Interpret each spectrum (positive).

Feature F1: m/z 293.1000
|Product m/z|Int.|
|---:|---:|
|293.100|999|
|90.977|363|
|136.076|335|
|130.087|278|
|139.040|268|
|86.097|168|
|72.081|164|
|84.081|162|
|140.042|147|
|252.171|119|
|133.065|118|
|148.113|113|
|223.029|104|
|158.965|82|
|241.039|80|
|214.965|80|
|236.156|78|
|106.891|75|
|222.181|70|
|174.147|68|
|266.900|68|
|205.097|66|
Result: Low-mass fragments fit 139.040 C7H7O3+, 136.076 C8H10NO+, 130.087 C6H12NO2+, 86.097 C5H12N+, 84.081 C5H10N+, 72.081 C4H10N+. Often a marker: 136.076 (tyrosine immonium), 86.097 (leucine or isoleucine immonium), 84.081 (lysine or pipecolate immonium); isomers are possible. No confident formula. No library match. Retention time: 2.5 min.

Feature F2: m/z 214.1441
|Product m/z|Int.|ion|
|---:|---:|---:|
|214.144|999|C11H20NO3+ precursor|
|124.076|627|C7H10NO+|
|138.092|445|C8H12NO+|
|150.128|317|C10H16N+|
|86.097|299|C5H12N+|
|178.123|293|C11H16NO+|
|145.134|269||
|196.134|177|C11H18NO2+|
|128.107|132|C7H14NO+|
|88.076|130|C4H10NO+|
|84.960|130||
|179.107|119|C11H15O2+|
|168.102|106|C9H14NO2+|
|142.123|101|C8H16NO+|
|97.065|99|C6H9O+|
|170.097|88||
|192.979|86||
|159.149|84||
|140.107|76|C8H14NO+|
|100.039|70|C4H6NO2+|
|168.081|68||
|156.138|68|C9H18NO+|
Result: C11H20NO3+; most likely C11H19NO3 as [M+H]+. No structure assigned. Retention time: 2.4 min.

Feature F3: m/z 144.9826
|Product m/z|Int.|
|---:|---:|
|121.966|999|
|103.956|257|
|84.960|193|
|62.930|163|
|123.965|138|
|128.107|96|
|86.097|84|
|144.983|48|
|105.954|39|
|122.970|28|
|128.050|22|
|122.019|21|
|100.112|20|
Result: Reads as inorganic or metal-containing ion. Retention time: 2.5 min.

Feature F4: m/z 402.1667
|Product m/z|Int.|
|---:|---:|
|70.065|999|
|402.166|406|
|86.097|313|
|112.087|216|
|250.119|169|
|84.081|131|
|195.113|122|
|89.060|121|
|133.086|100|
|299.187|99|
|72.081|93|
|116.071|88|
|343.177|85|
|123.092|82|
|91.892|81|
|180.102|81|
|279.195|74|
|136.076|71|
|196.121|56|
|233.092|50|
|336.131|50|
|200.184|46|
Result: Ranked ion formulas (unconfirmed): C20H24N3O6+ 0.74. The first would be C20H23N3O6 as [M+H]+. If C20H24N3O6+: assigned ions: 250.119 C12H16N3O3+, 233.092 C12H13N2O3+, 195.113 C10H15N2O2+, 180.102 C10H14NO2+, 136.076 C8H10NO+, 133.086 C6H13O3+, 123.092 C7H11N2+, 116.071 C5H10NO2+, 112.087 C5H10N3+, 89.060 C4H9O2+, 86.097 C5H12N+, 84.081 C5H10N+, 72.081 C4H10N+, 70.065 C4H8N+. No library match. Retention time: 2.6 min.

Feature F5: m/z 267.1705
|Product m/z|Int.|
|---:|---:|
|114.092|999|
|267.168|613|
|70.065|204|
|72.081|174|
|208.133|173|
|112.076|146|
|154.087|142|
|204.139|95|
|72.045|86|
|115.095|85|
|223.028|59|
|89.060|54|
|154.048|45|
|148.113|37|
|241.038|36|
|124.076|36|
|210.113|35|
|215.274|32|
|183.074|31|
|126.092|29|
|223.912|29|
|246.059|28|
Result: Low-mass fragments fit 154.087 C8H12NO2+, 114.092 C6H12NO+, 112.076 C6H10NO+, 89.060 C4H9O2+, 72.081 C4H10N+, 72.045 C3H6NO+, 70.065 C4H8N+. Often a marker: 70.065 (proline immonium); isomers are possible. Ranked ion formulas (unconfirmed): C14H23N2O3+ 0.49. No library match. Retention time: 2.5 min.

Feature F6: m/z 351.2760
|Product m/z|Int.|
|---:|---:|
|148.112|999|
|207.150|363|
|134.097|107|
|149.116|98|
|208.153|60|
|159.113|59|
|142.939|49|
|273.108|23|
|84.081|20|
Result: Ranked ion formulas (unconfirmed): C19H35N4O2+ 0.59. If C19H35N4O2+: fragments: 207.150 C12H19N2O+, 159.113 C7H15N2O2+, 148.112 C10H14N+, 134.097 C9H12N+. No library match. Retention time: 2.5 min.

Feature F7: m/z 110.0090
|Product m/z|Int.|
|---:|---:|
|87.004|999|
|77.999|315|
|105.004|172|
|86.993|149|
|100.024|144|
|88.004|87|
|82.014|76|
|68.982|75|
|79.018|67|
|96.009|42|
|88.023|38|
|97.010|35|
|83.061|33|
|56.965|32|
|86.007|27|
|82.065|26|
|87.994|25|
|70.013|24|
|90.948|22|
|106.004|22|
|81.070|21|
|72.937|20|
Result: Probably not a sample metabolite as such: magnesium adduct ion, MgC3H4NO2+. Retention time: 2.4 min.

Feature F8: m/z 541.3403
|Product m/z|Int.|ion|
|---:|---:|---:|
|191.071|999|C11H11O3+|
|112.112|428|C7H14N+|
|541.339|269|C30H45N4O5+ precursor|
|129.139|267|C7H17N2+|
|248.129|258|C14H18NO3+|
|84.081|160|C5H10N+|
|377.255|155|C20H33N4O3+|
|86.097|126|C5H12N+|
|192.074|122||
|70.065|114|C4H8N+|
|72.081|93|C4H10N+|
|98.097|93|C6H12N+|
|215.139|90|C10H19N2O3+|
|155.118|71|C8H15N2O+|
|247.144|70|C14H19N2O2+|
|129.103|66|C6H13N2O+|
|362.244|66|C20H32N3O3+|
|514.619|64||
|470.450|63||
|152.078|61||
|151.076|60|C9H11O2+|
|91.891|59||
Result: C30H45N4O5+; most likely C30H44N4O5 as [M+H]+. No structure assigned. Retention time: 2.5 min.

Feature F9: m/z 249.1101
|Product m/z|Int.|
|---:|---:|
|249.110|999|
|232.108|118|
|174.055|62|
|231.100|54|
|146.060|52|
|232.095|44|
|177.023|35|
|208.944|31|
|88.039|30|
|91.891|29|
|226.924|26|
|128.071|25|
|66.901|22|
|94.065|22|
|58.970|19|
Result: Tentative composition C12H18NaO4+. This scan alone may not settle the call. Retention time: 2.6 min.

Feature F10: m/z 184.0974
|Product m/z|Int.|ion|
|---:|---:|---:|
|124.076|999|C7H10NO+|
|184.097|671|C9H14NO3+ precursor|
|84.960|350||
|166.087|274|C9H12NO2+|
|138.092|247|C8H12NO+|
|125.079|92||
|113.964|70||
|143.997|67||
|162.008|62||
|114.957|52||
|110.060|49|C6H8NO+|
|117.980|48||
|114.964|42||
|102.970|37||
|115.965|34||
|122.097|33||
|116.972|31||
|125.987|31||
|123.081|30||
|161.970|28||
|95.085|28||
|149.060|23||
Result: C9H14NO3+; most likely C9H13NO3 as [M+H]+. No structure assigned. This scan alone may not settle the call. Retention time: 2.5 min.

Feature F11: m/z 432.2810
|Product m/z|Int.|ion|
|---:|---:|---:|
|89.060|999|C4H9O2+ (*CCOCCO)|
|133.086|575|C6H13O3+ (*CCOCCOCCO)|
|177.113|119|C8H17O4+ (*CCOCCOCCOCCO)|
|415.254|86|C18H39O10+|
|86.097|60||
|87.044|57|C4H7O2+|
|90.063|49||
|134.090|36||
|84.081|28||
|70.065|24||
|72.081|24||
Result: Likely Nonaethylene glycol, OCCOCCOCCOCCOCCOCCOCCOCCOCCO (C18H38O10, [M+NH4]+). Likely class: Organooxygen compounds. Retention time: 2.5 min.
Structure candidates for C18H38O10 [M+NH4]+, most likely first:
Nonaethylene glycol, OCCOCCOCCOCCOCCOCCOCCOCCOCCO: 0.86
none of these: 0.14

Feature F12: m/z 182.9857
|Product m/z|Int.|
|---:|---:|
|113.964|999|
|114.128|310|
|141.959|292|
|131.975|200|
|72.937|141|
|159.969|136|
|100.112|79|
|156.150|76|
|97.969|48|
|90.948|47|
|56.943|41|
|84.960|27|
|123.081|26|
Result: Reads as inorganic or metal-containing ion. Retention time: 2.5 min.

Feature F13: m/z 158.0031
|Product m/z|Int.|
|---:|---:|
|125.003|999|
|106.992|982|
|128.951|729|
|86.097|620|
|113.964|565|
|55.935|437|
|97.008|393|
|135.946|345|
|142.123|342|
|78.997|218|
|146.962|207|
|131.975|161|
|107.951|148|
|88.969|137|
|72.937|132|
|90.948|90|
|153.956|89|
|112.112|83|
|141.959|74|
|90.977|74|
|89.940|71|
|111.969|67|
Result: Probably not a sample metabolite as such: iron adduct ion, FeC5H10O2+. This scan alone may not settle the call. Retention time: 2.5 min.

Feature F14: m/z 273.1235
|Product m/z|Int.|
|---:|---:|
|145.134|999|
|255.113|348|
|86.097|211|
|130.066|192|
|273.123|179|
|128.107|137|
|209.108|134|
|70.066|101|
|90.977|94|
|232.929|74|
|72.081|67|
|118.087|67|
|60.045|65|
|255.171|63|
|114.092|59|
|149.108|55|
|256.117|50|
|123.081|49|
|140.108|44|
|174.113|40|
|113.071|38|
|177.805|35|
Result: Tentative composition C15H17N2O3+. Retention time: 2.5 min.

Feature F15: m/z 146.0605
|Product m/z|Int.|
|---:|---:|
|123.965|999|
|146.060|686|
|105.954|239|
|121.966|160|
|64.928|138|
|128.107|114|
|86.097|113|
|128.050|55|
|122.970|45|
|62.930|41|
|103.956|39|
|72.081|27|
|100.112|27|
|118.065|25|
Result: Tentative composition C9H8NO+. Much of the strong signal is not assigned to this ion. Retention time: 2.5 min.

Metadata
Source: Homo sapiens
Instrument: Q Exactive
Study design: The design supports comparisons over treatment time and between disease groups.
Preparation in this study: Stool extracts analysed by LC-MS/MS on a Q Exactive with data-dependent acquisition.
Time: week 14
Material: feces
Clinical group: Crohn's disease
Study: Untargeted Metabolomics Samples UCSD
